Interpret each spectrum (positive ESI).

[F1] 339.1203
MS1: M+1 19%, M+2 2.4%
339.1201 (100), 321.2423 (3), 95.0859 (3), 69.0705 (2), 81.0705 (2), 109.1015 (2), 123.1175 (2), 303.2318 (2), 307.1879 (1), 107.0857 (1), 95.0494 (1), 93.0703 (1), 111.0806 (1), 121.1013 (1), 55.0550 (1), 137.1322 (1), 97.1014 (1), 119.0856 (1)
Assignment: C18H20NaO5+; most likely C18H20O5 as [M+Na]+. No structure assigned. Confidence 0.80. Observed at 368 s. Collision energy 40.
Assigned peaks: 55.0550 = C4H7+; 69.0705 = C5H9+; 81.0705 = C6H9+; 93.0703 = C7H9+; 95.0494 = C6H7O+; 95.0859 = C7H11+; 97.1014 = C7H13+; 107.0857 = C8H11+; 109.1015 = C8H13+; 111.0806 = C7H11O+; 119.0856 = C9H11+; 121.1013 = C9H13+; 123.1175 = C9H15+; 137.1322 = C10H17+; 339.1201 = C18H20NaO5+ precursor

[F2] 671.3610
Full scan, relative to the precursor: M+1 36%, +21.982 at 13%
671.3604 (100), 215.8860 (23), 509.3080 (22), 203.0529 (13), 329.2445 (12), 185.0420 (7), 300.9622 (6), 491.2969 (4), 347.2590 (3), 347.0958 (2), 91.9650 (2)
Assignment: C32H56NaO13+; most likely C32H56O13 as [M+Na]+. No structure assigned. Confidence 0.92. Observed at 367 s. Collision energy 40.
Assigned peaks: 185.0420 = C6H10NaO5+; 203.0529 = C6H12NaO6+; 329.2445 = C20H34NaO2+; 347.0958 = C12H20NaO10+; 347.2590 = C22H35O3+; 491.2969 = C26H44NaO7+ (C6H12O6 lost); 509.3080 = C26H46NaO8+ (C6H10O5 lost); 671.3604 = C32H56NaO13+ precursor

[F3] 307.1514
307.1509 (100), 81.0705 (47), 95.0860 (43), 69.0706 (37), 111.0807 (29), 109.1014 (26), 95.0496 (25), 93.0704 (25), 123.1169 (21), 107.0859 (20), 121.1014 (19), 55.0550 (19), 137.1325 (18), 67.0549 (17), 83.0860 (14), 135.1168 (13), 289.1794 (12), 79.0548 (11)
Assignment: C15H24NaO5+; most likely C15H24O5 as [M+Na]+. No structure assigned. Confidence 0.73. The spectrum may be mixed. Observed at 367 s. Collision energy 40.
Chance of each structure for C15H24O5 [M+Na]+: Dihydroartemisinin, CC1CCC2C(C)C(O)OC3OC4(C)CCC1C32OO4, p=0.08; CC1CCC2C(C)C(O)OC3OCC4(C)CC1C32OO4, p=0.03; other, p=0.89
Assigned peaks: 55.0550 = C4H7+; 67.0549 = C5H7+; 69.0706 = C5H9+; 79.0548 = C6H7+; 81.0705 = C6H9+; 83.0860 = C6H11+; 93.0704 = C7H9+; 95.0496 = C6H7O+; 95.0860 = C7H11+; 107.0859 = C8H11+; 109.1014 = C8H13+ (C7H11NaO5 lost); 111.0807 = C7H11O+ (C8H13NaO4 lost); 121.1014 = C9H13+ (C6H11NaO5 lost); 123.1169 = C9H15+ (C6H9NaO5 lost); 135.1168 = C10H15+ (C5H9NaO5 lost); 137.1325 = C10H17+ (C5H7NaO5 lost); 307.1509 = C15H24NaO5+ precursor

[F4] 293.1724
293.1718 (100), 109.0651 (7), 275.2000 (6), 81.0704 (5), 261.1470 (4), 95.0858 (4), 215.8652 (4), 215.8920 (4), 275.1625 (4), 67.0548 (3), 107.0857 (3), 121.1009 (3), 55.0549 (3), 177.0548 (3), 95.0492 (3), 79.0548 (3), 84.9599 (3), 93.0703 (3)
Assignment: C15H26NaO4+; most likely C15H26O4 as [M+Na]+. No structure assigned. Confidence 0.85. The spectrum may be mixed. Observed at 367 s. Collision energy 40.
Assigned peaks: 55.0549 = C4H7+; 67.0548 = C5H7+; 79.0548 = C6H7+; 81.0704 = C6H9+; 93.0703 = C7H9+; 95.0492 = C6H7O+ (C9H19NaO3 lost); 95.0858 = C7H11+ (C8H15NaO4 lost); 107.0857 = C8H11+ (C7H15NaO4 lost); 109.0651 = C7H9O+ (C8H17NaO3 lost); 121.1009 = C9H13+ (C6H13NaO4 lost); 261.1470 = C14H22NaO3+ (CH4O lost); 275.1625 = C15H24NaO3+ (H2O lost); 293.1718 = C15H26NaO4+ precursor

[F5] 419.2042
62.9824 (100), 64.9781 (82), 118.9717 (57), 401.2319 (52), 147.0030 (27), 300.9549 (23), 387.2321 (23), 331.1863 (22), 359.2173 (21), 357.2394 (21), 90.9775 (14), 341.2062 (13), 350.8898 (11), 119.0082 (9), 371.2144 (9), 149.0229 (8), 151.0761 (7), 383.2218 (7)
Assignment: Tentative composition C21H32NaO7+. Another ion of the same compound would help confirm this. The spectrum may be mixed. Observed at 368 s. Collision energy 40.

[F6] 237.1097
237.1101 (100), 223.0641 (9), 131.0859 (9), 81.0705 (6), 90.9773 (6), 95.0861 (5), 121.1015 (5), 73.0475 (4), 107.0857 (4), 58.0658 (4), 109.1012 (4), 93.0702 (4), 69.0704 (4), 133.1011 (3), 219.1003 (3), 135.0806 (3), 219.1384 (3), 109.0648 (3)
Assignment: C11H18NaO4+; most likely C11H18O4 as [M+Na]+. No structure assigned. Confidence 0.87. The spectrum may be mixed. Observed at 368 s. Collision energy 40.
Assigned peaks: 69.0704 = C5H9+ (C6H9NaO4 lost); 81.0705 = C6H9+ (C5H9NaO4 lost); 93.0702 = C7H9+ (C4H9NaO4 lost); 95.0861 = C7H11+ (C4H7NaO4 lost); 107.0857 = C8H11+ (C3H7NaO4 lost); 109.0648 = C7H9O+ (C4H9NaO3 lost); 109.1012 = C8H13+ (C3H5NaO4 lost); 121.1015 = C9H13+ (C2H5NaO4 lost); 131.0859 = C10H11+ (CH7NaO4 lost); 133.1011 = C10H13+ (CH5NaO4 lost); 135.0806 = C9H11O+ (C2H7NaO3 lost); 219.1003 = C11H16NaO3+ (H2O lost); 237.1101 = C11H18NaO4+ precursor

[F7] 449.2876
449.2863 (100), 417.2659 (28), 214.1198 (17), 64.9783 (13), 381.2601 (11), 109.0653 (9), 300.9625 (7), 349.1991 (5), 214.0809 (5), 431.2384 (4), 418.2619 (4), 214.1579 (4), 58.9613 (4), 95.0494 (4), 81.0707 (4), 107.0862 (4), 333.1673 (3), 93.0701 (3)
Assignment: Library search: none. No confident formula. Fragments with one fitting formula: 109.0653 C7H9O+, 107.0862 C8H11+, 95.0494 C6H7O+, 93.0701 C7H9+, 81.0707 C6H9+. The spectrum may be mixed. Observed at 367 s. Collision energy 40.

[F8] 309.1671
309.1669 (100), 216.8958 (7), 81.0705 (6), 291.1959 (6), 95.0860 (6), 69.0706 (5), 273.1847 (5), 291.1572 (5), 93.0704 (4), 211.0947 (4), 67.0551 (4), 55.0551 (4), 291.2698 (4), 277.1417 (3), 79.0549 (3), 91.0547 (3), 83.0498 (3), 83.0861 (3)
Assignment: C15H26NaO5+; most likely C15H26O5 as [M+Na]+. No structure assigned. A better scan would help confirm this. Confidence 0.75. The spectrum may be mixed. Observed at 367 s. Collision energy 40.
Assigned peaks: 55.0551 = C4H7+; 67.0551 = C5H7+; 69.0706 = C5H9+; 79.0549 = C6H7+; 81.0705 = C6H9+; 83.0498 = C5H7O+; 83.0861 = C6H11+; 91.0547 = C7H7+; 93.0704 = C7H9+; 95.0860 = C7H11+; 211.0947 = C9H16NaO4+ (C6H10O lost); 277.1417 = C14H22NaO4+ (CH4O lost); 291.1572 = C15H24NaO4+ (H2O lost); 309.1669 = C15H26NaO5+ precursor

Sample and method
Species: Triticum aestivum
Mass spectrometer: Thermo Q Exactive HF-X Orbitrap
Extract: 80% methanol
Method: positive polarity, C18
Strain: Zhengmai 7698
Material: grain
Sample: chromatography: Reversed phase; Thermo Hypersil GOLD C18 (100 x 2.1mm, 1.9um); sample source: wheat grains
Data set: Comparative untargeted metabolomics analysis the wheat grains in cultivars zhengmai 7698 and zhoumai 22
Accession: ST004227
